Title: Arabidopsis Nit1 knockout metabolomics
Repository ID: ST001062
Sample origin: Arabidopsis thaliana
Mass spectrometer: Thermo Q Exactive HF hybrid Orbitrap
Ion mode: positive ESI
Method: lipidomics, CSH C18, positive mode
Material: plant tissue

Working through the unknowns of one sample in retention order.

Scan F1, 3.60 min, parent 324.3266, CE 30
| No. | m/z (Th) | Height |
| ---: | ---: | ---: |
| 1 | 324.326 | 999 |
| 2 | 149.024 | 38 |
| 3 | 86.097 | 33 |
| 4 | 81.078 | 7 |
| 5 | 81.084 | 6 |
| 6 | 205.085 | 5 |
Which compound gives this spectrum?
Ion formula probably C21H42NO+. The spectrum may be mixed.

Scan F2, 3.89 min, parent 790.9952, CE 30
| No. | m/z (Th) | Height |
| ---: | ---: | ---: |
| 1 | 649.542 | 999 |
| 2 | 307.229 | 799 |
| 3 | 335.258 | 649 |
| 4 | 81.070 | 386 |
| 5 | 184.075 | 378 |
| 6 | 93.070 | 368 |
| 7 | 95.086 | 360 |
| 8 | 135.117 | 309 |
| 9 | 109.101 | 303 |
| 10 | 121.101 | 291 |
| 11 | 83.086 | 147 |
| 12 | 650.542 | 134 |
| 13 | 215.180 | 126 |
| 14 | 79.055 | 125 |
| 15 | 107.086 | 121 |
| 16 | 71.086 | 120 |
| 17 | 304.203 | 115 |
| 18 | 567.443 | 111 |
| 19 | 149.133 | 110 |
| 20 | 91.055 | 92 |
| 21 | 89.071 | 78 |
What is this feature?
Low-mass fragments fit 149.133 C11H17+, 135.117 C10H15+, 109.101 C8H13+, 107.086 C8H11+, 95.086 C7H11+, 93.070 C7H9+, 91.055 C7H7+, 89.071 C3H9N2O+, 83.086 C6H11+, 81.070 C6H9+, 79.055 C6H7+, 71.086 C5H11+.

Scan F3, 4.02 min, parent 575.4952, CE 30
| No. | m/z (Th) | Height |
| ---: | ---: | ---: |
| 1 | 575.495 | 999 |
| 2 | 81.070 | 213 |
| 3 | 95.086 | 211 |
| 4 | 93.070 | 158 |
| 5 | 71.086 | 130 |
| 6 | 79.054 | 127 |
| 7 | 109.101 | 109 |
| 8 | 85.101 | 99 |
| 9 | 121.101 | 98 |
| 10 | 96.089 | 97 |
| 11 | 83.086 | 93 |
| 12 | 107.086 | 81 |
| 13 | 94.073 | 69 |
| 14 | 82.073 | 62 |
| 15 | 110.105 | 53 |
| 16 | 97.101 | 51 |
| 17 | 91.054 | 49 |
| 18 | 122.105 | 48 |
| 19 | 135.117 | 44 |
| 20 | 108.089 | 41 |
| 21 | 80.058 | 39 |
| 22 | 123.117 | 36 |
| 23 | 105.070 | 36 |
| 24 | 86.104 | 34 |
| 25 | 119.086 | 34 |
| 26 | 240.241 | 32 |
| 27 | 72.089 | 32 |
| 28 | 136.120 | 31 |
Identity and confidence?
Low-mass fragments fit 135.117 C10H15+, 123.117 C9H15+, 119.086 C9H11+, 109.101 C8H13+, 107.086 C8H11+, 105.070 C8H9+, 97.101 C7H13+, 95.086 C7H11+, 93.070 C7H9+, 91.054 C7H7+, 85.101 C6H13+, 83.086 C6H11+, 81.070 C6H9+, 79.054 C6H7+, 71.086 C5H11+. Possible markers: 91.054 (benzyl or tropylium).

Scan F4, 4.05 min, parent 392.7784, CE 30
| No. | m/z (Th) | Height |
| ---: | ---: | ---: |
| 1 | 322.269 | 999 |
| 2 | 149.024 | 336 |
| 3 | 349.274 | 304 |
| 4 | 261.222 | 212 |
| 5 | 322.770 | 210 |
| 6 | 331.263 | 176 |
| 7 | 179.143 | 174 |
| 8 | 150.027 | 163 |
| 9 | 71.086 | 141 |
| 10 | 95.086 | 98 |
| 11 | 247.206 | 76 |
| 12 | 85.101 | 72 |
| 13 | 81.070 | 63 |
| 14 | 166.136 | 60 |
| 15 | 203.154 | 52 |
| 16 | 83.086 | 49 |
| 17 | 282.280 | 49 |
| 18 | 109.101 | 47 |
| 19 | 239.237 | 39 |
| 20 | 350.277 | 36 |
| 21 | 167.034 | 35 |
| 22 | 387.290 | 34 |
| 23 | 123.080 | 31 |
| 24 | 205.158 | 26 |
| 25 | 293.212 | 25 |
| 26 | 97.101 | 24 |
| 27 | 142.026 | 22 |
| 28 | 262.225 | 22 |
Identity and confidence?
Low-mass fragments fit 95.086 C7H11+, 85.101 C6H13+, 81.070 C6H9+, 71.086 C5H11+.

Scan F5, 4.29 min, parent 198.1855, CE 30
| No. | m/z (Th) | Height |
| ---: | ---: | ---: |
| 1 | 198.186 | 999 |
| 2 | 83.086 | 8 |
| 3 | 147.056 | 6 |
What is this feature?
Ion formula probably C12H24NO+. A better scan would help confirm this. The spectrum may be mixed.
Assigned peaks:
198.186: C12H24NO+ (precursor)
83.086: C6H11+ (loss of C6H13NO)

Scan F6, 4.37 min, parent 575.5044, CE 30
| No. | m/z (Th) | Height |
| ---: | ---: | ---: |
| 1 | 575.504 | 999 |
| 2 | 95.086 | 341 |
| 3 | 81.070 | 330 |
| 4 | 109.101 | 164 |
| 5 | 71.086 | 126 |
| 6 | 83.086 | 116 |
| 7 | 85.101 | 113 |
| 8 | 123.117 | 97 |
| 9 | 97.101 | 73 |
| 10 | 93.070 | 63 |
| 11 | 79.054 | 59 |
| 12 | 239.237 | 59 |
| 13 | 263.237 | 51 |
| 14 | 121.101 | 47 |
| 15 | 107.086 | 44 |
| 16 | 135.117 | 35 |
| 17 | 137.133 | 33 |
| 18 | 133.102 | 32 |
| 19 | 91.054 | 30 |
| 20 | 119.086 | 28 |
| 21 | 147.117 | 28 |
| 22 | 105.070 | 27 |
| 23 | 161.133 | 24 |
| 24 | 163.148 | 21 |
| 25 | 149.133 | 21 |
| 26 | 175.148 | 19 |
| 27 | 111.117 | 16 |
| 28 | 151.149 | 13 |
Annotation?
Ion formula probably C37H67O4+. This spectrum alone may not be enough to confirm it.
Assigned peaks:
575.504: C37H67O4+ (precursor)
263.237: C18H31O+
239.237: C16H31O+
175.148: C13H19+
163.148: C12H19+
161.133: C12H17+
149.133: C11H17+
147.117: C11H15+
137.133: C10H17+
135.117: C10H15+
133.102: C10H13+
123.117: C9H15+
119.086: C9H11+
111.117: C8H15+
109.101: C8H13+
107.086: C8H11+
105.070: C8H9+
97.101: C7H13+
95.086: C7H11+
93.070: C7H9+
91.054: C7H7+
85.101: C6H13+
83.086: C6H11+
81.070: C6H9+
79.054: C6H7+
71.086: C5H11+

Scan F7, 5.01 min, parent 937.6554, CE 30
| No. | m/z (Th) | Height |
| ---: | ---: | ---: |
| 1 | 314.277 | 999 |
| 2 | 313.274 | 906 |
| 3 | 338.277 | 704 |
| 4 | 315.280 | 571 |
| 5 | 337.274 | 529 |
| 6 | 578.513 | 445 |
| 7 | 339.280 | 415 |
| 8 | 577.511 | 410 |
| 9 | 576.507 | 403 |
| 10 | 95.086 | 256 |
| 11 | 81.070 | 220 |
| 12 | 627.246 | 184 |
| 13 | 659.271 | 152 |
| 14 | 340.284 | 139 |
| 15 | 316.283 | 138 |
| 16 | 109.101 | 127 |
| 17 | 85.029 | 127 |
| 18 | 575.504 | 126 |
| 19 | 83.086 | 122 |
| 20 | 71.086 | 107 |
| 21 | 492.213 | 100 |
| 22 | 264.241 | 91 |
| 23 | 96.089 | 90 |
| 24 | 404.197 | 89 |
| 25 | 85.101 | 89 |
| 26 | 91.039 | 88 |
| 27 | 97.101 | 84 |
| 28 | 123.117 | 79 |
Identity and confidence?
Low-mass fragments fit 123.117 C9H15+, 109.101 C8H13+, 97.101 C7H13+, 95.086 C7H11+, 91.039 C3H7O3+, 85.101 C6H13+, 85.029 C4H5O2+, 83.086 C6H11+, 81.070 C6H9+, 71.086 C5H11+.

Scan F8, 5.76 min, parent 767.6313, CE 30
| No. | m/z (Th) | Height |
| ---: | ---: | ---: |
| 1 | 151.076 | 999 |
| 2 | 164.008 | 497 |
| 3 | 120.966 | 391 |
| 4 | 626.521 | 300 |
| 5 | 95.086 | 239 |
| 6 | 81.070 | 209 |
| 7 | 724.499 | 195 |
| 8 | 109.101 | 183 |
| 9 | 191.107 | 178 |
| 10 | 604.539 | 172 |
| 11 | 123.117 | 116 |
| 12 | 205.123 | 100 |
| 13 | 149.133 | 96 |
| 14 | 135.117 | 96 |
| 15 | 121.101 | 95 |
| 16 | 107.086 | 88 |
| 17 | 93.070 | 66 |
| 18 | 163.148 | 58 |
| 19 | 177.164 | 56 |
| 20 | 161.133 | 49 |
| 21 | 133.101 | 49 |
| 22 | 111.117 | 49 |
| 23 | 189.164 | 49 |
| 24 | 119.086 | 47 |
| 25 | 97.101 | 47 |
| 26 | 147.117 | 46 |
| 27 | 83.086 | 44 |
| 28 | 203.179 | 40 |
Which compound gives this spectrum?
Ion formula probably C53H83O3+.
Assigned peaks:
205.123: C13H17O2+
203.179: C15H23+
191.107: C12H15O2+
189.164: C14H21+
177.164: C13H21+
163.148: C12H19+
161.133: C12H17+
151.076: C9H11O2+
149.133: C11H17+
147.117: C11H15+
135.117: C10H15+
133.101: C10H13+
123.117: C9H15+
119.086: C9H11+
111.117: C8H15+
109.101: C8H13+
107.086: C8H11+
97.101: C7H13+
95.086: C7H11+
93.070: C7H9+
83.086: C6H11+
81.070: C6H9+

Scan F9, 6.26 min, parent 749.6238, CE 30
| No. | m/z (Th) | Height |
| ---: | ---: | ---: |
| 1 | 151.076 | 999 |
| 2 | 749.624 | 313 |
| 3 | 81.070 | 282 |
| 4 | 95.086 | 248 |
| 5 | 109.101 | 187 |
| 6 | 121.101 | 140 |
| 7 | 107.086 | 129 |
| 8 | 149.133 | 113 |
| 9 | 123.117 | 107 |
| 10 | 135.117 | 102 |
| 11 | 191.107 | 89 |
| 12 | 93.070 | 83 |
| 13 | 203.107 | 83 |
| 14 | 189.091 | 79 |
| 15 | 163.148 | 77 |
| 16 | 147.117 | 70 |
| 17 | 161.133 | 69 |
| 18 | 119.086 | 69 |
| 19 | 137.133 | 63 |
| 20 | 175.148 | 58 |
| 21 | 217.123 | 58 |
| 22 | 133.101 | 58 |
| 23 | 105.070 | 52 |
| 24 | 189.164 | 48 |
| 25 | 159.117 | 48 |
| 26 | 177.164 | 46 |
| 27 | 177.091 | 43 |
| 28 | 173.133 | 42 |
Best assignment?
Ion formula probably C53H81O2+.
Ranked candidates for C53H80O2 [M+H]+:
Plastoquinone, CC(C)=CCCC(C)=CCCC(C)=CCCC(C)=CCCC(C)=CCCC(C)=CCCC(C)=CCCC(C)=CCCC(C)=CCC1=CC(=O)C(C)=C(C)C1=O, p=0.23
CC(C)=CCCC(C)=CCCC(C)=CCCC(C)=CCCC(C)=CCCC=C(C)CCC(C)=CCCC(C)=CCCC(C)=CCC1=CC(=O)C(C)=C(C)C1=O, p=0.04
other, p=0.73
Assigned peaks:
749.624: C53H81O2+ (precursor)
217.123: C14H17O2+
203.107: C13H15O2+
191.107: C12H15O2+
189.164: C14H21+
189.091: C12H13O2+
177.164: C13H21+
177.091: C11H13O2+
175.148: C13H19+
173.133: C13H17+
163.148: C12H19+
161.133: C12H17+
159.117: C12H15+
151.076: C9H11O2+
149.133: C11H17+
147.117: C11H15+
137.133: C10H17+
135.117: C10H15+
133.101: C10H13+
123.117: C9H15+
119.086: C9H11+
109.101: C8H13+
107.086: C8H11+
105.070: C8H9+
95.086: C7H11+
93.070: C7H9+
81.070: C6H9+

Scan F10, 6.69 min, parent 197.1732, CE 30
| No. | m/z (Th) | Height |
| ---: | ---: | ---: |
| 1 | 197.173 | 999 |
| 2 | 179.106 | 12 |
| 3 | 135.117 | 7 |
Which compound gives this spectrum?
The ion is C12H22NO+. What was isolated is the M+1 isotope of that ion.

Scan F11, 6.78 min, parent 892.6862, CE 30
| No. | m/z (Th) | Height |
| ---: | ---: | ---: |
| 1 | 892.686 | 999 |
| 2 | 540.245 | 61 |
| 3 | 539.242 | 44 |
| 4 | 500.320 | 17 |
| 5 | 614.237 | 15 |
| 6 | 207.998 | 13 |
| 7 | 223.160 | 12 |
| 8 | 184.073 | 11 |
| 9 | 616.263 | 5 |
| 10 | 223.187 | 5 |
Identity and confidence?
Ion formula probably C50H95NNaO10+.

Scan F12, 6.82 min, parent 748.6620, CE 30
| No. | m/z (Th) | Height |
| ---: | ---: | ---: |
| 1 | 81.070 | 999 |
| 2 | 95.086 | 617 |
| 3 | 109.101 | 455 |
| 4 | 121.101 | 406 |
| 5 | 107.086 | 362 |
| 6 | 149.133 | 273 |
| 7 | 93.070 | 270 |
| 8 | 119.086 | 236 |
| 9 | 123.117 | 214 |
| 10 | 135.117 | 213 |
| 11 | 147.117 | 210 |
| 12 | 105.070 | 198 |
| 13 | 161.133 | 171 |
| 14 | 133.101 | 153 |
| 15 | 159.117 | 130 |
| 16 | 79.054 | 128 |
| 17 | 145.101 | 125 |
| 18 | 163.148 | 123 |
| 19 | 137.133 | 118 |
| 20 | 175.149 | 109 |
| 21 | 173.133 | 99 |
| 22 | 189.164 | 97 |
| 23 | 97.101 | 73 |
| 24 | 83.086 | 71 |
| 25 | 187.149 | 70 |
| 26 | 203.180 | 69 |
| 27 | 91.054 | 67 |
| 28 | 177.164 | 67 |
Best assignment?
Ion formula probably C50H86NO3+.
Assigned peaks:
203.180: C15H23+
189.164: C14H21+
187.149: C14H19+
177.164: C13H21+
175.149: C13H19+
173.133: C13H17+
163.148: C12H19+
161.133: C12H17+
159.117: C12H15+
149.133: C11H17+
147.117: C11H15+
145.101: C11H13+
137.133: C10H17+
135.117: C10H15+
133.101: C10H13+
123.117: C9H15+
119.086: C9H11+
109.101: C8H13+
107.086: C8H11+
105.070: C8H9+
97.101: C7H13+
95.086: C7H11+
93.070: C7H9+
91.054: C7H7+
83.086: C6H11+
81.070: C6H9+
79.054: C6H7+

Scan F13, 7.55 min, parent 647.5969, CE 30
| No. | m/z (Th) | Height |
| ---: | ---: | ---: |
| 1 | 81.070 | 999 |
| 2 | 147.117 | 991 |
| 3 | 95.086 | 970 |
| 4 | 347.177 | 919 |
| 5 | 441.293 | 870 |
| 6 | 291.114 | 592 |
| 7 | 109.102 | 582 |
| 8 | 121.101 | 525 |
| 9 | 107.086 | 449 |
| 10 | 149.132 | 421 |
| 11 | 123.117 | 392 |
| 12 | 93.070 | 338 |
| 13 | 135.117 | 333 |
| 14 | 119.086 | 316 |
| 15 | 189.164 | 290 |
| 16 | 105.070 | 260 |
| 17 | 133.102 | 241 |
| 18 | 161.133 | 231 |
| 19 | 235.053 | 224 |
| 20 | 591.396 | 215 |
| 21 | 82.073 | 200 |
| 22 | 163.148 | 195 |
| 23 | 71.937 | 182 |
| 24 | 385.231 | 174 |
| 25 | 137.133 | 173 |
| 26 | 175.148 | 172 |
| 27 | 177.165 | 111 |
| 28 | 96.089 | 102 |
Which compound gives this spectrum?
Low-mass fragments fit 163.148 C12H19+, 161.133 C12H17+, 149.132 C11H17+, 147.117 C11H15+, 137.133 C10H17+, 135.117 C10H15+, 133.102 C10H13+, 123.117 C9H15+, 119.086 C9H11+, 109.102 C8H13+, 107.086 C8H11+, 105.070 C8H9+, 95.086 C7H11+, 93.070 C7H9+, 81.070 C6H9+. Tentative formulas, best first: C42H79O4+ (74% of fragment height).

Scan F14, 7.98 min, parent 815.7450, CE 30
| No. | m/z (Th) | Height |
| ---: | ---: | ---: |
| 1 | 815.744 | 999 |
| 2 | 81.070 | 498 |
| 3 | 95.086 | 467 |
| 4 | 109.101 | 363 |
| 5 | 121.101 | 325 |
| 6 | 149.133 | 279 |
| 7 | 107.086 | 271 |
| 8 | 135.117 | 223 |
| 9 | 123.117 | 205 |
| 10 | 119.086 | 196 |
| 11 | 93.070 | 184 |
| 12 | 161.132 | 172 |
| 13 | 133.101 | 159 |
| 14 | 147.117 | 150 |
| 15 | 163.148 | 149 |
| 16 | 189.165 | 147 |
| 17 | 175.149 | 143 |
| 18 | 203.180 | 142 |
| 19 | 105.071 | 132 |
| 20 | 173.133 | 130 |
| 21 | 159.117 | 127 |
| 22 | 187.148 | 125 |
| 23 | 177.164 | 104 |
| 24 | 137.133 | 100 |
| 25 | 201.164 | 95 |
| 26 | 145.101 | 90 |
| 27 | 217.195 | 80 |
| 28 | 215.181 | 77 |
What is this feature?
Low-mass fragments fit 173.133 C13H17+, 163.148 C12H19+, 161.132 C12H17+, 159.117 C12H15+, 149.133 C11H17+, 147.117 C11H15+, 145.101 C11H13+, 137.133 C10H17+, 135.117 C10H15+, 133.101 C10H13+, 123.117 C9H15+, 119.086 C9H11+, 109.101 C8H13+, 107.086 C8H11+, 95.086 C7H11+, 93.070 C7H9+, 81.070 C6H9+.

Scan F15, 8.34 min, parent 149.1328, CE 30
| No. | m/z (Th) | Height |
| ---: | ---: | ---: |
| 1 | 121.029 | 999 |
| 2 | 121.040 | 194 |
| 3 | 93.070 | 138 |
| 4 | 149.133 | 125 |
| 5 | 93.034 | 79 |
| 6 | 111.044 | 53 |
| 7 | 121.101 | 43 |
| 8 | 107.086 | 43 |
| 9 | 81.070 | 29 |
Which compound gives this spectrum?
The ion is C11H17+. The spectrum may be mixed.

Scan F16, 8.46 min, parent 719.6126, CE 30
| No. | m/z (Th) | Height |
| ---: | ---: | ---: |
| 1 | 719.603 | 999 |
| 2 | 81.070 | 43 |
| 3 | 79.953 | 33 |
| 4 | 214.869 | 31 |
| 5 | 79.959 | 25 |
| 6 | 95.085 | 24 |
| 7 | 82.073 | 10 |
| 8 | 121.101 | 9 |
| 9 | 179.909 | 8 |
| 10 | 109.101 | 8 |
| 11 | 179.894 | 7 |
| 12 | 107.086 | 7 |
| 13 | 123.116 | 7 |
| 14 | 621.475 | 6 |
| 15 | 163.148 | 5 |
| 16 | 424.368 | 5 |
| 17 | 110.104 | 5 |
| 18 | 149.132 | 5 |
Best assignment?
Low-mass fragments fit 163.148 C12H19+, 109.101 C8H13+, 107.086 C8H11+, 95.085 C7H11+, 81.070 C6H9+.

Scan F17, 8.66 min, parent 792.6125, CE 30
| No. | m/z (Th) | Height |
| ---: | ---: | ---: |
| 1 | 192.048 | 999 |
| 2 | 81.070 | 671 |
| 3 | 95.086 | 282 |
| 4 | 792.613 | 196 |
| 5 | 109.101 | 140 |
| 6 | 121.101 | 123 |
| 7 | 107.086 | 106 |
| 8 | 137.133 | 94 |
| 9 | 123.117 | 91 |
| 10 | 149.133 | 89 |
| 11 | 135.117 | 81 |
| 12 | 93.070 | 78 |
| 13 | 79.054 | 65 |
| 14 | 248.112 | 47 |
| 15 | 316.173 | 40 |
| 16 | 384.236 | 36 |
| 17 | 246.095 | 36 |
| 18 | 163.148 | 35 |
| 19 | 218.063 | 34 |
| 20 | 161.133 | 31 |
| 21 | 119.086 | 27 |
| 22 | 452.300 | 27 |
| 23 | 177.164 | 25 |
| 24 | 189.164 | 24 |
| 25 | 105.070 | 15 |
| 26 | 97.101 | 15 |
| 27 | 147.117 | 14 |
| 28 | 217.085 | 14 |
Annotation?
Low-mass fragments fit 149.133 C11H17+, 137.133 C10H17+, 135.117 C10H15+, 123.117 C9H15+, 109.101 C8H13+, 107.086 C8H11+, 95.086 C7H11+, 93.070 C7H9+, 81.070 C6H9+, 79.054 C6H7+.

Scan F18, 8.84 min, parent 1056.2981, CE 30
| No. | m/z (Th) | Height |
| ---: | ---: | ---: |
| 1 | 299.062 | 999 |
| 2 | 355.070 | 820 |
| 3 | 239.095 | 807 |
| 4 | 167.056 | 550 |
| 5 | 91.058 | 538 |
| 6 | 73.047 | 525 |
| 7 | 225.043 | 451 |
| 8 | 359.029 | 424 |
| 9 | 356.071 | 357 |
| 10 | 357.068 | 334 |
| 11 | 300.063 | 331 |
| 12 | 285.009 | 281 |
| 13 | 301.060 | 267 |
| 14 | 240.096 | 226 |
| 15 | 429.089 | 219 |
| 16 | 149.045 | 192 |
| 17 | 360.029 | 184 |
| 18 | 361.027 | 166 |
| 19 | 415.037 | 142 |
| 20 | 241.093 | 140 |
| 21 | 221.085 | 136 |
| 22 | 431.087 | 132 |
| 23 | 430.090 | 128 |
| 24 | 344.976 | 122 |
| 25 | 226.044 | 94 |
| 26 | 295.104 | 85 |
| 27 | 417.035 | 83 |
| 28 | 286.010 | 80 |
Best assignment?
Reads as siloxane background ion.

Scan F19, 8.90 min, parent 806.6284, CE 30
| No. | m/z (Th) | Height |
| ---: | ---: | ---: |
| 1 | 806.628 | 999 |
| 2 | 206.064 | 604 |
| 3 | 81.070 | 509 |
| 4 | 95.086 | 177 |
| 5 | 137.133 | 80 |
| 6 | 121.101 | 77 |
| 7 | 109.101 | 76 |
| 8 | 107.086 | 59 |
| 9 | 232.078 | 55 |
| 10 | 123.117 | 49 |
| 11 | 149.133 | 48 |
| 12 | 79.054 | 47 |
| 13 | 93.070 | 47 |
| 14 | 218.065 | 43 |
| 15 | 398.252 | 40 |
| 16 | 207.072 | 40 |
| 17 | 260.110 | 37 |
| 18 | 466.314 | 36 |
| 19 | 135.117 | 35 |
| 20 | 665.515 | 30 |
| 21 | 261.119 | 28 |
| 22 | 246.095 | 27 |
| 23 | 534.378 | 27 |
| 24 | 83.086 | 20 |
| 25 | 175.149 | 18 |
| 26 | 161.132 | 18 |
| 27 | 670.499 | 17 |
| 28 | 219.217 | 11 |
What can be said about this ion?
Low-mass fragments fit 149.133 C11H17+, 137.133 C10H17+, 135.117 C10H15+, 123.117 C9H15+, 109.101 C8H13+, 107.086 C8H11+, 95.086 C7H11+, 93.070 C7H9+, 81.070 C6H9+, 79.054 C6H7+.
